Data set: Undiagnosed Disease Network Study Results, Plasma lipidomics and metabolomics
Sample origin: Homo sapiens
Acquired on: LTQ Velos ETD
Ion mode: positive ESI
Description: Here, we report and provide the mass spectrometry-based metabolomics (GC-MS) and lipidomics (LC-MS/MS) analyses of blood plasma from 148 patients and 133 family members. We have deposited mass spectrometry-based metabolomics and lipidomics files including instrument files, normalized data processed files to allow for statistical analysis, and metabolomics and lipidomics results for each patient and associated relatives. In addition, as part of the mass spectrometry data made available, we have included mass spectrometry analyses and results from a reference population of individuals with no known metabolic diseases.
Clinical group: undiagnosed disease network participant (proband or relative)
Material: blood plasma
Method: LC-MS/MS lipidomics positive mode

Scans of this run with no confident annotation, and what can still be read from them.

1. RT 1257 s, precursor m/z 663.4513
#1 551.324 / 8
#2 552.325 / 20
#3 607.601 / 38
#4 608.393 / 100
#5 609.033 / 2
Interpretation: The ion is C42H64O4P+. This scan alone may not settle the call.

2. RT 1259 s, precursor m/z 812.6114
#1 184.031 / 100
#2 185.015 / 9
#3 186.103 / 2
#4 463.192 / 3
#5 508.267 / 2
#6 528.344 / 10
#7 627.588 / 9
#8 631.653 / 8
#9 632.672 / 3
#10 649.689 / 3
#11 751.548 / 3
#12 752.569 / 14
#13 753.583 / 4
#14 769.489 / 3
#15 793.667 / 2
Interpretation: C46H87NO8P+; most likely C46H86NO8P as [M+H]+. No structure assigned. Likely class: Glycerophospholipids. This scan alone may not settle the call. Confidence 0.87.
Assigned peaks: 752.569: C44H81O7P+•; 528.344: C28H51NO6P+

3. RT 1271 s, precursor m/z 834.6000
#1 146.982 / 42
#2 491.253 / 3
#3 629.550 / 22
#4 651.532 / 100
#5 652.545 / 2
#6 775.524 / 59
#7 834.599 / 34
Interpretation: Best ion formula, uncertain: C46H86NNaO8P+. Likely class: Glycerophospholipids. Confidence 0.59.
Assigned peaks: 834.599: C46H86NNaO8P+ precursor; 775.524: C43H77NaO8P+; 146.982: C2H5NaO4P+

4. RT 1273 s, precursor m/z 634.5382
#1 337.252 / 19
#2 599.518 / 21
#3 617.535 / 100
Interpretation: Best ion formula, uncertain: C39H72NO5+. Confidence 0.89.
Assigned peaks: 617.535: C39H71NO4+•; 337.252: C24H33O+

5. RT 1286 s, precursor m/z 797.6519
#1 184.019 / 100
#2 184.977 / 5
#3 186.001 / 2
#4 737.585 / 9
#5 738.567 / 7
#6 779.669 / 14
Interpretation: Tentatively the lipid SM 41:3;O2 (C46H89N2O6P, [M+H]+). This scan alone may not settle the call. Confidence 0.57.
Assigned peaks: 737.585: C44H82O6P+

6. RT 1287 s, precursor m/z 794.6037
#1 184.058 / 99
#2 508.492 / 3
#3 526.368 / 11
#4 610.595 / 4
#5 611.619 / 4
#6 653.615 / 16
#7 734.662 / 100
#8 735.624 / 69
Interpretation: Best ion formula, uncertain: C46H85NO7P+. This scan alone may not settle the call. Much of the strong signal is not assigned to this ion.

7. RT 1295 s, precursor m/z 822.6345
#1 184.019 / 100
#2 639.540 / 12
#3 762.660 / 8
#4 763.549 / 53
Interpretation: Best ion formula, uncertain: C48H89NO7P+. This scan alone may not settle the call. Much of the strong signal is not assigned to this ion.

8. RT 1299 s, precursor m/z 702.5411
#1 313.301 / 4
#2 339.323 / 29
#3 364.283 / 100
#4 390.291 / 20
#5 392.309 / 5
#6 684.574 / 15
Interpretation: Best ion formula, uncertain: C39H77NO7P+. This scan alone may not settle the call. Confidence 0.71.
Assigned peaks: 364.283: C22H38NO3+

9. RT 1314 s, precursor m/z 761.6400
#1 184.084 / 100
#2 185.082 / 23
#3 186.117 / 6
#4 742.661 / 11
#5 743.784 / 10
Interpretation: Best ion formula, uncertain: C43H88N2O6P+. The selected precursor is its M+2 isotope peak. Confidence 0.52.

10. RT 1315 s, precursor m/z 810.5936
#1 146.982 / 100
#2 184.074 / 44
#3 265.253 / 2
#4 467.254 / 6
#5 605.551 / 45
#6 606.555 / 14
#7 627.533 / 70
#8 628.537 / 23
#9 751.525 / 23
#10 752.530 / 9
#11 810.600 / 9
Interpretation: Best ion formula, uncertain: C44H86NNaO8P+. This scan alone may not settle the call. Confidence 0.88.
Assigned peaks: 810.600: C44H86NNaO8P+ precursor; 751.525: C41H77NaO8P+; 605.551: C39H73O4+; 467.254: C23H41NaO6P+; 146.982: C2H5NaO4P+

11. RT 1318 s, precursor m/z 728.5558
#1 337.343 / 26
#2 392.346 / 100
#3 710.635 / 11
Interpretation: The ion is C41H79NO7P+. This scan alone may not settle the call.

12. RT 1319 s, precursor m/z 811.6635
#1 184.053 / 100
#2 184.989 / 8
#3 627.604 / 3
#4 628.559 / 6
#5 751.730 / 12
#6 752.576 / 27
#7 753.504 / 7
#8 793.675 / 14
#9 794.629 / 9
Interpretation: Best ion formula, uncertain: C47H92N2O6P+. This scan alone may not settle the call.

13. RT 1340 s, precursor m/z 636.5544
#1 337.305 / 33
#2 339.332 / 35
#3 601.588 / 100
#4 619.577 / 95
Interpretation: Reads as inorganic or metal-containing ion. Confidence 0.80.

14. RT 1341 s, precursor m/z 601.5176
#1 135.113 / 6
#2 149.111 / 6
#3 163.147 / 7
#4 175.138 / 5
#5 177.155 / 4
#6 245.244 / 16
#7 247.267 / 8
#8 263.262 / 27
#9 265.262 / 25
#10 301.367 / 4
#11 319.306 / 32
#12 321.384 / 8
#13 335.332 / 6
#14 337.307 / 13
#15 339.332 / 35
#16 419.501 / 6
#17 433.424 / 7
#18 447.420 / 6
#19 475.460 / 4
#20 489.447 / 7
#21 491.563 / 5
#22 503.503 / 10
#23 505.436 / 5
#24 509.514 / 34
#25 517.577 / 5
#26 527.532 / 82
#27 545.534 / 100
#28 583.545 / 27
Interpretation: Best ion formula, uncertain: C39H69O4+. Much of the strong signal is not assigned to this ion.

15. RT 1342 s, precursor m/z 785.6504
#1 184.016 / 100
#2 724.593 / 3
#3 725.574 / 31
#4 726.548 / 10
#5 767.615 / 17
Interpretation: Tentatively the lipid SM 40:2;O2 (C45H89N2O6P, [M+H]+). This scan alone may not settle the call. Confidence 0.65.
Assigned peaks: 725.574: C42H80NO6P+•; 184.016: C7H7NO3P+
